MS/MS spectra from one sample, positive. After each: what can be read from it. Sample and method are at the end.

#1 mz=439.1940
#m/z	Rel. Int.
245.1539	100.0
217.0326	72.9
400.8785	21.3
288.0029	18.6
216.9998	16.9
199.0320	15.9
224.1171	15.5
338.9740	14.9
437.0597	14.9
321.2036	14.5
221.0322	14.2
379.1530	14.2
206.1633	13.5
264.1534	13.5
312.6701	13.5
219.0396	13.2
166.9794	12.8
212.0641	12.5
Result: Ion formula probably C20H32NaO9+. Retention 4.1 min.

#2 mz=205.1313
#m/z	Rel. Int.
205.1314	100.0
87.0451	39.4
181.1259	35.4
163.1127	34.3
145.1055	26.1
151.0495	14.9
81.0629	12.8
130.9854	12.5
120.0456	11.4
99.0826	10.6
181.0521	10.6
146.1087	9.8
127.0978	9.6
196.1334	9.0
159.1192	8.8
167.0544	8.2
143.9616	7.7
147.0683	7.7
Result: Composition C10H18N2NaO+; not identified further. Another ion of the same compound would help confirm this. Some main peaks are unassigned, so the spectrum may be mixed. Retention 4.1 min.

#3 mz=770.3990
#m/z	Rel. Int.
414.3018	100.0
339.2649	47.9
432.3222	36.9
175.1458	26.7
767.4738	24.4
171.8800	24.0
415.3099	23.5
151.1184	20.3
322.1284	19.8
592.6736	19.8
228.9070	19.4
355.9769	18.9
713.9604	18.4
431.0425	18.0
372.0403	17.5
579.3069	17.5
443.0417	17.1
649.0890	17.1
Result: Ion formula probably C38H60NO15+. A better scan would help confirm this. Retention 4.1 min.

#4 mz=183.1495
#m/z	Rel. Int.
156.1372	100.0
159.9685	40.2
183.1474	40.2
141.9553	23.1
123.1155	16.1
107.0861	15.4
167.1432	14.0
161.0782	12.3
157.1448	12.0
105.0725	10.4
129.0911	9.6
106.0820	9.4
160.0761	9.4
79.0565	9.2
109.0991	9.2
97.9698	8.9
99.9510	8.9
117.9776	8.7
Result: Composition C10H19N2O+; not identified further. A better scan would help confirm this. Retention 4.2 min.

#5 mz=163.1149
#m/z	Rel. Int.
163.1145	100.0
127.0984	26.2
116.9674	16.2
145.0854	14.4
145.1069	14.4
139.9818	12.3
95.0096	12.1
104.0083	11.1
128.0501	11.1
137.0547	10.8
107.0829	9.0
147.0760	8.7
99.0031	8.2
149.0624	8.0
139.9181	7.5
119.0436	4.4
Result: Ion formula probably C8H19OS+. A better scan would help confirm this. Retention 4.2 min.

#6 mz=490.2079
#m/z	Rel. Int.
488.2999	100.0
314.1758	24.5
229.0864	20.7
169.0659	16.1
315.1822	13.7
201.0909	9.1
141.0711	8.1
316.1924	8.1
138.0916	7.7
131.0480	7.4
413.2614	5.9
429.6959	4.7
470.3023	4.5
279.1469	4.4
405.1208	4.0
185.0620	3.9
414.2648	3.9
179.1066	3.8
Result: Ion formula probably C25H32NO9+. A better scan would help confirm this. Retention 4.2 min.

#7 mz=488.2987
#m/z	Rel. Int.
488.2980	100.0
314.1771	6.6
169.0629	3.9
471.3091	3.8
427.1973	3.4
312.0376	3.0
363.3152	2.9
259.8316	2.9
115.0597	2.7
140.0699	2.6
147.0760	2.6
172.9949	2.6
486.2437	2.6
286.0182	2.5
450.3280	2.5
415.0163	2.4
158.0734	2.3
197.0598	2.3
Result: Composition C26H43NNaO6+; not identified further. Another ion of the same compound would help confirm this. Retention 4.2 min.

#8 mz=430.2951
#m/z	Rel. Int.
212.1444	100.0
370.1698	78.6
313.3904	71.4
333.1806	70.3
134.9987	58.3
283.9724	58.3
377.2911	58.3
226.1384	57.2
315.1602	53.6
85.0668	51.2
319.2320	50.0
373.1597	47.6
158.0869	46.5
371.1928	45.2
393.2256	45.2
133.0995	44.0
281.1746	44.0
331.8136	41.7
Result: Ion formula probably C26H40NO4+. A better scan would help confirm this. Some main peaks are unassigned, so the spectrum may be mixed. Retention 4.2 min.

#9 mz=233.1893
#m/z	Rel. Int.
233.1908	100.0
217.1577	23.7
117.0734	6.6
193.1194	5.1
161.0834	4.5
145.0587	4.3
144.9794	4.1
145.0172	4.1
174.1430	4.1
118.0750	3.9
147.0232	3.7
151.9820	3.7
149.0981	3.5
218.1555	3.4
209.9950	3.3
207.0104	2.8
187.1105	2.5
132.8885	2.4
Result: Ion formula probably C16H25O+. A better scan would help confirm this. Retention 4.3 min.

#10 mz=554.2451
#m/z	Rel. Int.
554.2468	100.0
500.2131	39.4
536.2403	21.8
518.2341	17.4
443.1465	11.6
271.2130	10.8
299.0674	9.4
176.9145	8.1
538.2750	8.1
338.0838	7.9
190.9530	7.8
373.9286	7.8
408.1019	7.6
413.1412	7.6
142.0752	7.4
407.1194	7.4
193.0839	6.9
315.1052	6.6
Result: Neutral losses: 3 H2O to 500.2131. Retention 4.3 min.

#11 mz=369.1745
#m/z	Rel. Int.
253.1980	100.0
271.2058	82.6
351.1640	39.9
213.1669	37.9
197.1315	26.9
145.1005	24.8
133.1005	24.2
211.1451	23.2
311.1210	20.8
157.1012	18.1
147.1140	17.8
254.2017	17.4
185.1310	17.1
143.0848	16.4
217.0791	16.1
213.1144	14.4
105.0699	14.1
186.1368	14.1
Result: Ion formula probably C19H29O5S+. A better scan would help confirm this. Retention 4.4 min.

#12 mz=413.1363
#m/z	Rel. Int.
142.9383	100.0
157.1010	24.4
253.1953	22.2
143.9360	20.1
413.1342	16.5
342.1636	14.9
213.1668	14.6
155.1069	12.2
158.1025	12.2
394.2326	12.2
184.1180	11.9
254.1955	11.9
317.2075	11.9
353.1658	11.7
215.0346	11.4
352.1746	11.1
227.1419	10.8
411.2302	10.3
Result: Ion formula probably C21H26KO6+. Estimated probability 0.53. Retention 4.4 min.
Peaks:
  142.9383 C2KO5+
  155.1069 C9H15O2+
  157.1010 C12H13+
  227.1419 C16H19O+
  413.1342 C21H26KO6+ (precursor)

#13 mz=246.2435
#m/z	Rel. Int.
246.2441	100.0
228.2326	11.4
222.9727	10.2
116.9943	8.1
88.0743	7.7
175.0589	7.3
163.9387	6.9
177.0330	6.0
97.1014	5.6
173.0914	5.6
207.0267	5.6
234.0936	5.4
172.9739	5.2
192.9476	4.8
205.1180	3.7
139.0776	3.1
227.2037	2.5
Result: Neutral losses: H2O to 228.2326. Retention 4.4 min.

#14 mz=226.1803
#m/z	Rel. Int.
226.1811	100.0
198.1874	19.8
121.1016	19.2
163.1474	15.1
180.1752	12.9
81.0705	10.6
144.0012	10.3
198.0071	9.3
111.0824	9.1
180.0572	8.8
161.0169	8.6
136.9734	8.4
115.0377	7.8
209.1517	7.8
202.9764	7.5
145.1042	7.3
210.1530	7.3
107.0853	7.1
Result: Composition C13H24NO2+; not identified further. Retention 4.4 min.

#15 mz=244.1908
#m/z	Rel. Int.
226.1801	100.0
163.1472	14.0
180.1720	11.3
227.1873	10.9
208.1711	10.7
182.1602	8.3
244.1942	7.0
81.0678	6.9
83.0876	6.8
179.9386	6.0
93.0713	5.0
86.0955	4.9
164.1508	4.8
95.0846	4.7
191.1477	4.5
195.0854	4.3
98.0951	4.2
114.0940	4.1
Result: Ion C13H26NO3+, likely [M+H]+ of C13H25NO3; structure open. A better scan would help confirm this. Estimated probability 0.82. Retention 4.4 min.
Peaks:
  86.0955 C5H12N+
  95.0846 C7H11+
  163.1472 C12H19+ (loss of CH7NO3)
  226.1801 C13H24NO2+ (loss of H2O)
Ranked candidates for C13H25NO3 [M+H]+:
  N-Undecanoylglycine, CCCCCCCCCCC(=O)NCC(=O)O: 0.15
  other: 0.85

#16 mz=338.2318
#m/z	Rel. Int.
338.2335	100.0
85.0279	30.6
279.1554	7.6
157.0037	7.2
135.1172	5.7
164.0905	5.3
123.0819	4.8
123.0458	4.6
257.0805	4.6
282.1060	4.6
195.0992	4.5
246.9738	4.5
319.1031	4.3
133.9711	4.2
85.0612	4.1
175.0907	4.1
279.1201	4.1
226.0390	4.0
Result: Ion formula probably C19H32NO4+. A better scan would help confirm this. Retention 4.5 min.

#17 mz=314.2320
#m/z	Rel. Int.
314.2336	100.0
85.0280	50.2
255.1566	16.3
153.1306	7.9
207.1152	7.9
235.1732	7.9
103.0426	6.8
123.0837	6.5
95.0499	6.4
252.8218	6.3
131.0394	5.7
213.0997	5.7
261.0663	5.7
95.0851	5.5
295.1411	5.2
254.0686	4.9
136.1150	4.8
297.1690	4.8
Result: Composition C17H32NO4+; not identified further. A better scan would help confirm this. Retention 4.5 min.

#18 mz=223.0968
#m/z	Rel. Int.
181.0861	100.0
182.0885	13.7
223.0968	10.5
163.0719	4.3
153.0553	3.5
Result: Composition C12H15O4+; not identified further. A better scan would help confirm this. Estimated probability 0.98. Retention 4.5 min.
Peaks:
  181.0861 C10H13O3+ (loss of C2H2O)
  223.0968 C12H15O4+ (precursor)
Ranked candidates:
  CMPF, CCCc1oc(CCC(=O)O)c(C(=O)O)c1C as [M+H-H2O]+: 0.30
  CC(=O)OC1=C(C)C(=O)C=C(C(C)C)C1=O as [M+H]+: 0.09
  other: 0.61

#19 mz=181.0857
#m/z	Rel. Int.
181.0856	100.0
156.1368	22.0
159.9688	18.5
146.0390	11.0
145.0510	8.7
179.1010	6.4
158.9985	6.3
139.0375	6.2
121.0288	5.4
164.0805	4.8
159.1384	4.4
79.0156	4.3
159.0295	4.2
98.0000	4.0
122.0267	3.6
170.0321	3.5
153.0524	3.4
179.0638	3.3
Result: Composition C10H13O3+; not identified further. A better scan would help confirm this. Retention 4.5 min.

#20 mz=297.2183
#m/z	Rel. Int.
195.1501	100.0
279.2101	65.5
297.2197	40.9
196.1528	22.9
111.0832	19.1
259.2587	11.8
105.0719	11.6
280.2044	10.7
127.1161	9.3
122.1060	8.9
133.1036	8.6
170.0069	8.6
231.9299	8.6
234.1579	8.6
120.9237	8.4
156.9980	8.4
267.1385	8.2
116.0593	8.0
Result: Ion formula probably C16H29N2O3+. A better scan would help confirm this. Retention 4.6 min.

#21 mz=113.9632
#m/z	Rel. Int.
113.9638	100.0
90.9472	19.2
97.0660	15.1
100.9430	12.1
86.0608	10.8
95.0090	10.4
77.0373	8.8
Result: Likely iron adduct ion: FeC2H4NO+. A better scan would help confirm this. Estimated probability 0.94. Retention 4.6 min.

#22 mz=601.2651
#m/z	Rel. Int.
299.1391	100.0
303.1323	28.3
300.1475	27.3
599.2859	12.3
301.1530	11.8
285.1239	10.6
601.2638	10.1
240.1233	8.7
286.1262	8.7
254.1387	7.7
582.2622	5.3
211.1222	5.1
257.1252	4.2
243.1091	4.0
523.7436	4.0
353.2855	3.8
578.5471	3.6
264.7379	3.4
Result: Ion C33H37N4O7+, likely [M+H]+ of C33H36N4O7; structure open. Likely class: Tetrapyrroles and derivatives. Estimated probability 0.89. Retention 4.6 min.
Peaks:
  211.1222 C14H15N2+
  240.1233 C12H18NO4+
  243.1091 C9H15N4O4+
  254.1387 C13H20NO4+
  299.1391 C17H19N2O3+
  601.2638 C33H37N4O7+ (precursor)

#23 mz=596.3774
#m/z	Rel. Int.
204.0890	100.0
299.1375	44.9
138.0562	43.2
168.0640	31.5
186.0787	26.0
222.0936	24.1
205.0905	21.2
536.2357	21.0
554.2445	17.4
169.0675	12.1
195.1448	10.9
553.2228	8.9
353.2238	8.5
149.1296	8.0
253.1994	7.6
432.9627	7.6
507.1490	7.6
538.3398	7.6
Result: Ion formula probably C32H54NO9+. A better scan would help confirm this. Some main peaks are unassigned, so the spectrum may be mixed. Retention 4.6 min.

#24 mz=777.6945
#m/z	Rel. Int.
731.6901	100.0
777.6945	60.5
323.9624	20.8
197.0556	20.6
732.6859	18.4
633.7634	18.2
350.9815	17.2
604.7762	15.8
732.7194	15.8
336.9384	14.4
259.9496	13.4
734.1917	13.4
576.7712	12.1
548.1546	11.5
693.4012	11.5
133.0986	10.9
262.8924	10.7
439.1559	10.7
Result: Ion formula probably C49H93O6+. A better scan would help confirm this. Some main peaks are unassigned, so the spectrum may be mixed. Retention 4.7 min.

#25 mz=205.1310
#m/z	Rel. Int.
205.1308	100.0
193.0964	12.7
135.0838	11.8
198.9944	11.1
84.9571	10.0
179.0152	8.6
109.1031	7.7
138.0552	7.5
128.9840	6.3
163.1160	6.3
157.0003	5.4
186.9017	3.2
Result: Composition C10H18N2NaO+; not identified further. A better scan would help confirm this. Retention 4.7 min.

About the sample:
Species: Homo sapiens
Mass spectrometer: maXis 4G
Preparation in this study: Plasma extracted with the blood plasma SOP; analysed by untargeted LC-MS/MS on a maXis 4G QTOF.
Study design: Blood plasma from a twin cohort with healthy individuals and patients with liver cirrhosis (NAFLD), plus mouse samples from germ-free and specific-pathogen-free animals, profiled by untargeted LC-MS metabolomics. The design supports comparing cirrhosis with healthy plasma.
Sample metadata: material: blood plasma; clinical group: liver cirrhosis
Title: Nobel twin study blood plasma
Keywords: blood, serum, twins, NAFLD, Cirrhosis
